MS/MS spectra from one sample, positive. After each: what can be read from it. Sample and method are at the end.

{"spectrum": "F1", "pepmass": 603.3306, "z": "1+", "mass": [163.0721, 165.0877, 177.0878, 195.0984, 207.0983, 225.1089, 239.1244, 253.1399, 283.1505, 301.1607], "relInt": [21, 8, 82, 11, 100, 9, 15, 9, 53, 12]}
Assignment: No confident formula. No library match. Eluted at 260 s.

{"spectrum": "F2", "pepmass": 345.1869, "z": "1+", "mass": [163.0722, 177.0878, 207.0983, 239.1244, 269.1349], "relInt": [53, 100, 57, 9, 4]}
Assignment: Best ion formula, uncertain: C13H25N6O5+. Another ion of the same compound would help confirm this. Eluted at 261 s.
Fragment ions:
  269.1349 C10H17N6O3+
  239.1244 C9H15N6O2+
  177.0878 C7H9N6+
  163.0722 C6H7N6+

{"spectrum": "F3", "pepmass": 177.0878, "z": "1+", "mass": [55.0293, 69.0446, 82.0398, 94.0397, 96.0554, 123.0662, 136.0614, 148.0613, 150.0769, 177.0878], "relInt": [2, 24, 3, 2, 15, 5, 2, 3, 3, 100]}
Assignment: C7H9N6+; most likely C7H8N6 as [M+H]+. No structure assigned. Eluted at 261 s.
Fragment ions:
  177.0878 precursor
  150.0769 C6H8N5+
  148.0613 C6H6N5+
  136.0614 C5H6N5+
  123.0662 C5H7N4+
  96.0554 C4H6N3+
  94.0397 C4H4N3+
  82.0398 C3H4N3+
  69.0446 C3H5N2+
  55.0293 C2H3N2+

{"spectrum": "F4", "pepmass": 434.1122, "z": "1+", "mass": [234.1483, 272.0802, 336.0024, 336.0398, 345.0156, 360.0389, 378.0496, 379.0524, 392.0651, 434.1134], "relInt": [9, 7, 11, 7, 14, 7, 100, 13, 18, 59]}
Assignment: Mass differences fit C3H6 to 392.0651, C4H8 to 378.0496. No confident formula. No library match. Eluted at 262 s.

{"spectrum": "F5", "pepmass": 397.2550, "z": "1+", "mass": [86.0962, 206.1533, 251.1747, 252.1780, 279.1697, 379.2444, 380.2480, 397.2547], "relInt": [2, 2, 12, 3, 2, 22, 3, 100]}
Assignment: Mass differences fit H2O to 379.2444. Fragments with one fitting formula: 86.0962 C5H12N+. No confident formula. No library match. Eluted at 263 s.

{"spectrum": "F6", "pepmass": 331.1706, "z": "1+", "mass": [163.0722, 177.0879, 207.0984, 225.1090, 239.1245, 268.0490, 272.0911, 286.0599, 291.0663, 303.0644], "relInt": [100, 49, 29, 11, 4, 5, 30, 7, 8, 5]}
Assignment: Best ion formula, uncertain: C12H23N6O5+. Eluted at 263 s.
Fragment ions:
  239.1245 C9H15N6O2+
  225.1090 C8H13N6O2+
  177.0879 C7H9N6+
  163.0722 C6H7N6+
Candidates, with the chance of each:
  0.08 COCN(COC)c1nc(NC=O)nc(N(COC)COC)n1 as [M+H]+
  0.06 COCN(CO)c1nc(N(CO)COC)nc(N(CO)COC)n1 as [M+H-H2O]+
  0.03 COCN(CO)c1nc(N(CO)CO)nc(N(COC)COC)n1 as [M+H-H2O]+
  0.83 other

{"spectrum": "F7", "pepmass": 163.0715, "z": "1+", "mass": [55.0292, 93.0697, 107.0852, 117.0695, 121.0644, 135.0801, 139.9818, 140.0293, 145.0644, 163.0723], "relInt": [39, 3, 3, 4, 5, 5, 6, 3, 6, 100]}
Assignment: Fragments with one fitting formula: 107.0852 C8H11+, 93.0697 C7H9+, 55.0292 C2H3N2+. No confident formula. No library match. Eluted at 263 s.

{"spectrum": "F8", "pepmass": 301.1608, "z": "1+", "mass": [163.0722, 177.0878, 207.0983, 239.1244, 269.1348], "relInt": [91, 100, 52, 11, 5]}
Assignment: C11H21N6O4+; most likely C11H20N6O4 as [M+H]+. No structure assigned. Eluted at 263 s.
Fragment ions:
  269.1348 C10H17N6O3+
  239.1244 C9H15N6O2+
  207.0983 C8H11N6O+
  163.0722 C6H7N6+
Candidates, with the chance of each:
  0.18 COCNc1nc(N(CO)COC)nc(N(CO)COC)n1 as [M+H-H2O]+
  0.07 COCNc1nc(NC(C)=O)nc(N(COC)COC)n1 as [M+H]+
  0.06 COCN(CO)c1nc(NCO)nc(N(COC)COC)n1 as [M+H-H2O]+
  0.04 COCNc1nc(N(C)COC)nc(N(C=O)COC)n1 as [M+H]+
  0.65 other

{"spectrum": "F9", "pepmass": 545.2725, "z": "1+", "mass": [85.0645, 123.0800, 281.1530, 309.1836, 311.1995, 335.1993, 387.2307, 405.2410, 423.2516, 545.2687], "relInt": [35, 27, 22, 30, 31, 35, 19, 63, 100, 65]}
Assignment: Fragments with one fitting formula: 123.0800 C8H11O+, 85.0645 C5H9O+. Formula candidates: C22H45N2O11S+, score 0.09. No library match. Eluted at 263 s.

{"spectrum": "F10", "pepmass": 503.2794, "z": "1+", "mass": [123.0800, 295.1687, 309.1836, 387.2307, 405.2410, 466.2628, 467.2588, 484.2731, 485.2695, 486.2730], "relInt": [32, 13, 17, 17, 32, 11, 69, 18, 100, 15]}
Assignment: Mass differences fit H2O to 485.2695, 2 H2O to 467.2588. Fragments with one fitting formula: 123.0800 C8H11O+. No confident formula. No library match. Eluted at 264 s.

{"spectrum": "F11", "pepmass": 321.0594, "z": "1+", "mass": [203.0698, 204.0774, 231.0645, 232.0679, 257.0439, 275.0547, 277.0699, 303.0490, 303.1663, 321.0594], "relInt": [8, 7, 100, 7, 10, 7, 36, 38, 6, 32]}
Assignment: Tentatively alternarian acid, COc1cc(O)c(C(=O)O)c(-c2c(C)cc(C(=O)O)oc2=O)c1 or a related isomer (C15H12O8, [M+H]+). Eluted at 264 s.
Fragment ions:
  321.0594 precursor
  303.0490 C15H11O7+
  277.0699 C14H13O6+
  275.0547 C14H11O6+
  257.0439 C14H9O5+
  231.0645 C13H11O4+
  203.0698 C12H11O3+
Candidates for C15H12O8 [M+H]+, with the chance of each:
  0.10 alternarian acid, COc1cc(O)c(C(=O)O)c(-c2c(C)cc(C(=O)O)oc2=O)c1
  0.05 Alternatain B, COc1cc(O)c(C(=O)O)c(-c2cc(=O)oc(C(=O)O)c2C)c1
  0.85 other

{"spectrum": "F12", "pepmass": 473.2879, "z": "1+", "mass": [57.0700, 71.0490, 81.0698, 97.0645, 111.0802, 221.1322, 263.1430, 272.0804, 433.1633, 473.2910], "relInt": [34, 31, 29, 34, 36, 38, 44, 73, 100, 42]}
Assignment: C28H41O6+; most likely C28H40O6 as [M+H]+. No structure assigned. Eluted at 265 s.
Fragment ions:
  473.2910 precursor
  221.1322 C17H17+
  111.0802 C7H11O+
  97.0645 C6H9O+
  81.0698 C6H9+
  71.0490 C4H7O+
  57.0700 C4H9+

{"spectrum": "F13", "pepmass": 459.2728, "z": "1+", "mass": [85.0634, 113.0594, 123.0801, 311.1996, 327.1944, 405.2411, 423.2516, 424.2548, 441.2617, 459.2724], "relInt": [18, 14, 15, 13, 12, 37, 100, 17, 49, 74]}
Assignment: C27H39O6+; most likely C27H38O6 as [M+H]+. No structure assigned. Likely class: Steroids and steroid derivatives. Eluted at 265 s.
Fragment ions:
  459.2724 precursor
  441.2617 C27H37O5+
  423.2516 C27H35O4+
  405.2411 C27H33O3+
  327.1944 C21H27O3+
  311.1996 C21H27O2+
  123.0801 C8H11O+
  113.0594 C6H9O2+

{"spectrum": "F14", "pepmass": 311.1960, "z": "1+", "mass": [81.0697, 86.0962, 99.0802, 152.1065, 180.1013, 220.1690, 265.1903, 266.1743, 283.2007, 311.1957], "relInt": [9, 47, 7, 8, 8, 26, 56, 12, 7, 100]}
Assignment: Best ion formula, uncertain: C16H27N2O4+. This scan alone may not settle the call. Eluted at 265 s.
Fragment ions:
  311.1957 precursor
  283.2007 C15H27N2O3+
  266.1743 C15H24NO3+
  265.1903 C15H25N2O2+
  220.1690 C14H22NO+
  180.1013 C10H14NO2+
  152.1065 C9H14NO+
  99.0802 C6H11O+
  86.0962 C5H12N+
  81.0697 C6H9+

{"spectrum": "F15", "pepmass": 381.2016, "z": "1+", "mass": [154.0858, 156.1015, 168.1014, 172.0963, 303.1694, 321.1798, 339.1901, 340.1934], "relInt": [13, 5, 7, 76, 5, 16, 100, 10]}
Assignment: Best ion formula, uncertain: C19H29N2O6+. Eluted at 265 s.
Fragment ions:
  339.1901 C17H27N2O5+
  321.1798 C17H25N2O4+
  303.1694 C17H23N2O3+
  172.0963 C8H14NO3+
  168.1014 C9H14NO2+
  156.1015 C8H14NO2+
  154.0858 C8H12NO2+

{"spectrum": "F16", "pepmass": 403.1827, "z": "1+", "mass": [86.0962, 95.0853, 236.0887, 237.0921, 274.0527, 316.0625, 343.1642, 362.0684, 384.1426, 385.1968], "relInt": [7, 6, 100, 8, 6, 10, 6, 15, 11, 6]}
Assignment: Fragments with one fitting formula: 95.0853 C7H11+, 86.0962 C5H12N+. No confident formula. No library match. Eluted at 266 s.

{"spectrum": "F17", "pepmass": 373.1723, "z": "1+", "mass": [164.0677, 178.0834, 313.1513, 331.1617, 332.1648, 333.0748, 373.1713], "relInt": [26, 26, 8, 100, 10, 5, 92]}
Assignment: Best ion formula, uncertain: C18H26N2NaO5+. Eluted at 267 s.
Fragment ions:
  373.1713 precursor
  331.1617 C16H24N2NaO4+
  313.1513 C16H22N2NaO3+
  178.0834 C8H13NNaO2+
  164.0677 C7H11NNaO2+
Candidates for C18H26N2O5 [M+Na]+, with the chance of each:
  0.06 COC(=O)C(Cc1ccc(O)cc1)NC(=O)C(CC(C)C)NC(C)=O
  0.05 COc1ccc(N(CCC(=O)NCC2CCCO2)C(C)=O)c(OC)c1
  0.04 COc1ccc(N(CCNC(=O)C2CCOCC2)C(C)=O)c(OC)c1
  0.85 other

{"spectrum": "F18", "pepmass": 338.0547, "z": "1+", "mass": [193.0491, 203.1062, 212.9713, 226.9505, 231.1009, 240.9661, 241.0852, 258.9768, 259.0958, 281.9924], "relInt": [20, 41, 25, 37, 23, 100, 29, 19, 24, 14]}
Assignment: Reads as inorganic or metal-containing ion. This scan alone may not settle the call. Eluted at 267 s.

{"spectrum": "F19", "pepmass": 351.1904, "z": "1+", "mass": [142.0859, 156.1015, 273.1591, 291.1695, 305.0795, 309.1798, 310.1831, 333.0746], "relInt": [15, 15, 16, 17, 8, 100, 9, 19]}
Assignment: Mass differences fit C2H2O to 309.1798, C2H4O2 to 291.1695. Fragments with one fitting formula: 156.1015 C8H14NO2+, 142.0859 C7H12NO2+. Formula candidates: C18H27N2O5+, score 0.42. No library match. Eluted at 268 s.

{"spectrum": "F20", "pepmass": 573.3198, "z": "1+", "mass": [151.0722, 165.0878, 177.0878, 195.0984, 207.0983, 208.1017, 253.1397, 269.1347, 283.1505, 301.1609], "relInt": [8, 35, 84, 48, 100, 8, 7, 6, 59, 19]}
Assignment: Best ion formula, uncertain: C36H45O6+. Another ion of the same compound would help confirm this. Much of the strong signal is not assigned to this ion. Eluted at 269 s.

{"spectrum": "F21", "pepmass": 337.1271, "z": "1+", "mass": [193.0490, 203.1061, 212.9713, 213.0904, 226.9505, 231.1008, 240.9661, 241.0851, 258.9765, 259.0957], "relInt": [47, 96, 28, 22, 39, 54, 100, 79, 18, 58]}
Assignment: C17H21O7+; most likely C17H20O7 as [M+H]+. No structure assigned. Eluted at 269 s.
Fragment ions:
  259.0957 C15H15O4+
  241.0851 C15H13O3+
  231.1008 C14H15O3+
  213.0904 C14H13O2+
  203.1061 C13H15O2+
  193.0490 C10H9O4+

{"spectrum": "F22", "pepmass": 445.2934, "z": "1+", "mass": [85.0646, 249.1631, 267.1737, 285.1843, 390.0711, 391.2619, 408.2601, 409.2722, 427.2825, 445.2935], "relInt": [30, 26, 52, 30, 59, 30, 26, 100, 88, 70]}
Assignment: C27H41O5+; most likely C27H40O5 as [M+H]+. No structure assigned. Likely class: Steroids and steroid derivatives. Eluted at 269 s.
Fragment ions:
  445.2935 precursor
  427.2825 C27H39O4+
  409.2722 C27H37O3+
  391.2619 C27H35O2+
  285.1843 C19H25O2+
  267.1737 C19H23O+
  85.0646 C5H9O+

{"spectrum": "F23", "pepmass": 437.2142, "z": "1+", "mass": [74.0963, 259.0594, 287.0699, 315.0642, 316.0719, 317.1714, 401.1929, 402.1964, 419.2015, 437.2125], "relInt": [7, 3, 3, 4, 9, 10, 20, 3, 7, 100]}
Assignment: Likely Tentoxin, CC(C)CC1NC(=O)C(C)N(C)C(=O)CNC(=O)C(=Cc2ccccc2)N(C)C1=O or a close isomer (C22H30N4O4, [M+Na]+). Another ion of the same compound would help confirm this. Eluted at 271 s.
Fragment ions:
  437.2125 precursor
  317.1714 C17H26NaO4+
  74.0963 C4H12N+

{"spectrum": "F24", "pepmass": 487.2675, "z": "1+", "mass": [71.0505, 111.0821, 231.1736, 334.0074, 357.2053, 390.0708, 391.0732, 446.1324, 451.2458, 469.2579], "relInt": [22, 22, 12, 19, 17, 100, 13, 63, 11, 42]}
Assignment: Composition C28H39O7+; not identified further. This scan alone may not settle the call. Much of the strong signal is not assigned to this ion. Eluted at 271 s.

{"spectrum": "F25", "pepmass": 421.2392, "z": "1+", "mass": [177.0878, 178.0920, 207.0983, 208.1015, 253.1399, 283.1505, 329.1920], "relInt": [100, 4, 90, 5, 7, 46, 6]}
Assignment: Likely COCOCN(COC)c1nc(N(COC)COC)nc(N(COC)COC)n1 (C16H32N6O7, [M+H]+). Likely class: Organonitrogen compounds. Eluted at 272 s.
Fragment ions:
  329.1920 C13H25N6O4+
  207.0983 C8H11N6O+
  177.0878 C7H9N6+
Candidates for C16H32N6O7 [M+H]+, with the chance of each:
  0.76 COCOCN(COC)c1nc(N(COC)COC)nc(N(COC)COC)n1
  0.24 other

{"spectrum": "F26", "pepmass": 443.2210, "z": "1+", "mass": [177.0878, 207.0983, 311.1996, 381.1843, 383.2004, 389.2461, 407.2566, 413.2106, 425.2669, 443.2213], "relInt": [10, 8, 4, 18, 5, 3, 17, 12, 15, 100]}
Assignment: Tentatively COCOCN(COC)c1nc(N(COC)COC)nc(N(COC)COC)n1 or a related isomer (C16H32N6O7, [M+Na]+). Eluted at 272 s.
Fragment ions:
  443.2213 precursor
  413.2106 C15H30N6NaO6+
  383.2004 C14H28N6NaO5+
  381.1843 C14H26N6NaO5+
Candidates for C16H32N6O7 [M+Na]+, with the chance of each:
  0.20 COCOCN(COC)c1nc(N(COC)COC)nc(N(COC)COC)n1
  0.04 COCN(COC)c1nc(N(COC)COC)nc(N(COC)COCCO)n1 (in silico)
  0.76 other

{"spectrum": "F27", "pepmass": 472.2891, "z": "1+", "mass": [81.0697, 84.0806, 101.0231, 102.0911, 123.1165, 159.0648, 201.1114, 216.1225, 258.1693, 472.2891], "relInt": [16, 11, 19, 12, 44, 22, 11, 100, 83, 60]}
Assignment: Best ion formula, uncertain: C24H42NO8+. This scan alone may not settle the call. Eluted at 272 s.
Fragment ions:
  472.2891 precursor
  258.1693 C13H24NO4+
  216.1225 C10H18NO4+
  201.1114 C10H17O4+
  159.0648 C7H11O4+
  123.1165 C9H15+
  102.0911 C5H12NO+
  101.0231 C4H5O3+
  84.0806 C5H10N+
  81.0697 C6H9+

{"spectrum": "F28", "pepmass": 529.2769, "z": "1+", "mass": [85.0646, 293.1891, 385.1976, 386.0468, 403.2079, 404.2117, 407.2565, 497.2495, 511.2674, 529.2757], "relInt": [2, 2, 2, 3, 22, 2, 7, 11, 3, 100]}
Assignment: Mass differences fit H2O to 511.2674. Fragments with one fitting formula: 85.0646 C5H9O+. Formula candidates: C28H42NaO8+, score 0.08. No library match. Eluted at 273 s.

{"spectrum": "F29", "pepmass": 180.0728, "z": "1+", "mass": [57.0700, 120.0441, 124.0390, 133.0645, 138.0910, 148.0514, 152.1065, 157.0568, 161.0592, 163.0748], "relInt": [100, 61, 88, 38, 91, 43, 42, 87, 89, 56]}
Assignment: Fragments with one fitting formula: 57.0700 C4H9+. No confident formula. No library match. Eluted at 273 s.

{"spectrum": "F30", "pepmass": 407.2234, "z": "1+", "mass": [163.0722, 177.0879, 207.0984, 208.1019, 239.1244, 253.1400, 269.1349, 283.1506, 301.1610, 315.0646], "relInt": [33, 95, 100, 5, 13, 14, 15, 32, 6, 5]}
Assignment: C15H31N6O7+; most likely C15H30N6O7 as [M+H]+. No structure assigned. Eluted at 273 s.
Fragment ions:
  301.1610 C11H21N6O4+
  207.0984 C8H11N6O+
  177.0879 C7H9N6+
  163.0722 C6H7N6+
Candidates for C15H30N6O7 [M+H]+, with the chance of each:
  0.49 COCOCN(COC)c1nc(N(CO)COC)nc(N(COC)COC)n1
  0.51 other

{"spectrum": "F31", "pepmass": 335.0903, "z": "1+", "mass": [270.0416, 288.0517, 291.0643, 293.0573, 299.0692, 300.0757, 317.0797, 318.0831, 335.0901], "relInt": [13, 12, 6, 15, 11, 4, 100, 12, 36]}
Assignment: C20H15O5+; most likely C20H14O5 as [M+H]+. No structure assigned. Eluted at 273 s.
Fragment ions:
  335.0901 precursor
  317.0797 C20H13O4+
  299.0692 C20H11O3+
  291.0643 C18H11O4+
Candidates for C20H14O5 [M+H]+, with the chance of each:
  0.09 O=C1C=Cc2c3c4c(c(O)ccc4c4ccc(O)c1c24)C(O)CC3O (in silico)
  0.04 O=C1CC2C(=C3c4c2ccc(O)c4C(=O)CC3O)c2cccc(O)c21 (in silico)
  0.87 other

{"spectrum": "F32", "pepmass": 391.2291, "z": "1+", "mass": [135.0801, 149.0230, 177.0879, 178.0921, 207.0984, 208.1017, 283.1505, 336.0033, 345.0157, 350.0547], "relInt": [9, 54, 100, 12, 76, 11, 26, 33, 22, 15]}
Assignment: Likely Hexa(methoxymethyl)melamine, COCN(COC)c1nc(N(COC)COC)nc(N(COC)COC)n1 (C15H30N6O6, [M+H]+). This scan alone may not settle the call. Eluted at 273 s.
Fragment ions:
  207.0984 C8H11N6O+
  177.0879 C7H9N6+
  149.0230 C8H5O3+
  135.0801 C9H11O+
Candidates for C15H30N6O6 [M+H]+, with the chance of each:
  0.74 Hexa(methoxymethyl)melamine, COCN(COC)c1nc(N(COC)COC)nc(N(COC)COC)n1
  0.26 other

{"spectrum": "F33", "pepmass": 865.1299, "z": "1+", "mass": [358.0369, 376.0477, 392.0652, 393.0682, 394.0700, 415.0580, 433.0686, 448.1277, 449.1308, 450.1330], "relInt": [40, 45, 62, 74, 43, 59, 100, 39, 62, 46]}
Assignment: Best ion formula, uncertain: C38H33N4O16S2+. This scan alone may not settle the call. Eluted at 274 s.

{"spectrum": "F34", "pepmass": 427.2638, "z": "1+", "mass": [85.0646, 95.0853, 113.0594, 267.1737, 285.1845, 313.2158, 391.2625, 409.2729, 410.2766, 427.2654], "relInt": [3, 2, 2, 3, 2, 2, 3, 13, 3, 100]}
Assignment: Fragments with one fitting formula: 113.0594 C6H9O2+, 95.0853 C7H11+, 85.0646 C5H9O+. No confident formula. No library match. Eluted at 275 s.

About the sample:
Species: Alternaria
Mass spectrometer: Q Exactive
Preparation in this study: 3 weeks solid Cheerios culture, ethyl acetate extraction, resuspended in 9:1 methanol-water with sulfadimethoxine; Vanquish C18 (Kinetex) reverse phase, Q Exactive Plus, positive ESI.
This injection: time: 3 weeks; material: fungal culture extract; extract: ethyl acetate; method: C18 reverse phase, positive ESI, Q Exactive
Data set: Chemical and Genetic Fungal Diversity
Tags: LCMS, ALTERNARIA
Accession: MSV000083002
